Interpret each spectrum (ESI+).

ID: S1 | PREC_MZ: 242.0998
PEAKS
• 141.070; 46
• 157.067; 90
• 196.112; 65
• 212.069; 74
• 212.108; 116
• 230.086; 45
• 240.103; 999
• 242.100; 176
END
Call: Best ion formula, uncertain: C9H17NNaO5+. This ion alone may not settle the call. Some main peaks are unassigned, so the spectrum may be mixed. Retention 0.6 min.

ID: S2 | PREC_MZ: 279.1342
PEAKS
• 91.055; 75 "C7H7+"
• 111.057; 65 "C5H7N2O+"
• 116.071; 260 "C5H10NO2+"
• 119.049; 142 "C8H7O+"
• 123.079; 130 "C3H11N2O3+"
• 136.076; 999 "C8H10NO+"
• 137.072; 68 "C7H9N2O+"
• 139.048; 82
• 139.083; 70
• 167.083; 205 "C8H11N2O2+"
• 168.082; 52 "C12H10N+"
• 202.110; 55 "C9H16NO4+"
• 215.084; 60 "C12H11N2O2+"
END
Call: Tentatively tyrosyl-proline, NC(Cc1ccc(O)cc1)C(=O)N1CCCC1C(=O)O or a related isomer (C14H18N2O4, [M+H]+). Class: Carboxylic acids and derivatives. Estimated probability 0.58. Retention 0.7 min.
Chance of each structure for C14H18N2O4 [M+H]+: 58% tyrosyl-proline, NC(Cc1ccc(O)cc1)C(=O)N1CCCC1C(=O)O | 42% something else

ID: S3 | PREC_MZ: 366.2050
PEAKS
• 86.097; 412 "C5H12N+"
• 120.081; 642 "C8H10N+"
• 121.083; 56
• 149.061; 56 "C9H9O2+"
• 166.087; 999 "C9H12NO2+"
• 167.091; 89
• 172.075; 44 "C11H10NO+"
• 173.130; 233 "C8H17N2O2+"
• 174.130; 65
• 201.126; 74
• 207.116; 262 "C16H15+"
• 235.111; 69 "C17H15O+"
• 253.120; 453
• 254.118; 49 "C16H16NO2+"
END
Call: C18H28N3O5+; most likely C18H27N3O5 as [M+H]+. No structure assigned. Class: Polypeptides. Estimated probability 1.00. Retention 3.7 min.
Chance of each structure for C18H27N3O5 [M+H]+: 21% Leu-Ser-Phe, CC(C)CC(N)C(=O)NC(CO)C(=O)NC(Cc1ccccc1)C(=O)O | 9% Ile-Ser-Phe, CCC(C)C(N)C(=O)NC(CO)C(=O)NC(Cc1ccccc1)C(=O)O | 70% something else

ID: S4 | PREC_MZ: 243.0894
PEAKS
• 103.056; 62 "C8H7+"
• 130.065; 119 "C9H8N+"
• 145.077; 248 "C9H9N2+"
• 157.067; 69
• 170.072; 254 "C10H8N3+"
• 172.088; 999 "C10H10N3+"
• 173.091; 98
• 190.098; 60
• 198.068; 891 "C11H8N3O+"
• 199.069; 59
• 200.083; 130 "C11H10N3O+"
• 216.078; 768 "C11H10N3O2+"
• 217.082; 59
• 243.090; 659 "C12H11N4O2+ (precursor)"
END
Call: Likely lumichrome, Cc1cc2nc3[nH]c(=O)[nH]c(=O)c3nc2cc1C (C12H10N4O2, [M+H]+). Estimated probability 0.89. Retention 4.0 min.
Chance of each structure for C12H10N4O2 [M+H]+: 89% lumichrome, Cc1cc2nc3[nH]c(=O)[nH]c(=O)c3nc2cc1C | 11% something else

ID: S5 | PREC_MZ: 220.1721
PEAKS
• 91.056; 32
• 108.081; 63 "C7H10N+"
• 118.069; 37
• 120.081; 34
• 135.069; 202
• 136.077; 405 "C8H10NO+"
• 164.109; 999 "C10H14NO+"
• 165.112; 64
• 218.212; 38
END
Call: [M+H]+ of C14H21NO; best candidate, uncertain: 6-Ethoxy-2,3,4-trimethyl-1,2,3,4-tetrahydroquinoline, CCOc1ccc2c(c1)C(C)CC(C)(C)N2. Estimated probability 0.57. Retention 4.2 min.
Chance of each structure for C14H21NO [M+H]+: 57% 6-Ethoxy-2,3,4-trimethyl-1,2,3,4-tetrahydroquinoline, CCOc1ccc2c(c1)C(C)CC(C)(C)N2 | 22% 8-ethoxy-2,2,4-trimethyl-3,4-dihydro-1H-quinoline, CCOc1cccc2c1NC(C)(C)CC2C | 5% 7-ethoxy-2,2,4-trimethyl-3,4-dihydro-1H-quinoline, CCOc1ccc2c(c1)NC(C)(C)CC2C | 4% 7-ethoxy-1,1,3-trimethyl-2,3-dihydroinden-4-amine, CCOc1ccc(N)c2c1C(C)(C)CC2C | 12% something else

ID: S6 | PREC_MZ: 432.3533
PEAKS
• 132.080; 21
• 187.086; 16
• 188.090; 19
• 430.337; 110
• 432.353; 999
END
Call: Best ion formula, uncertain: C27H46NO3+. May be an in-source fragment. Retention 4.5 min.

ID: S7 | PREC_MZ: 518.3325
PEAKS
• 86.098; 39
• 104.108; 191 "C5H14NO+"
• 125.001; 64 "C2H6O4P+"
• 184.076; 999 "C12H10NO+"
• 185.079; 70
• 258.114; 36
• 500.321; 40
• 518.333; 200
END
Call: C26H49NO7P+; most likely C26H48NO7P as [M+H]+. No structure assigned. Estimated probability 0.89. Retention 6.5 min.

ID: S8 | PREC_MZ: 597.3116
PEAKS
• 95.087; 39
• 98.985; 49 "H4O4P+"
• 121.103; 37
• 155.013; 168
• 173.022; 32
• 263.239; 52 "C18H31O+"
• 335.083; 36
• 337.278; 999 "C21H37O3+"
• 338.282; 220
• 339.289; 35
END
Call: A weak lead: LPI 18:2, C27H49O12P, [M+H]+. This scan alone may not settle the call. Estimated probability 0.53. Retention 6.6 min.

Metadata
Source given for the study: food metagenome
Acquired on: maXis
Material: Infant_formula_NFS
Extract: ethanol-water (9:1)
Setting: liquid
Method: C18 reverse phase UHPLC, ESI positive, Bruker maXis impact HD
Food category: food_source_complex
Dataset: GFOP - Food - Beverage - Data set 1
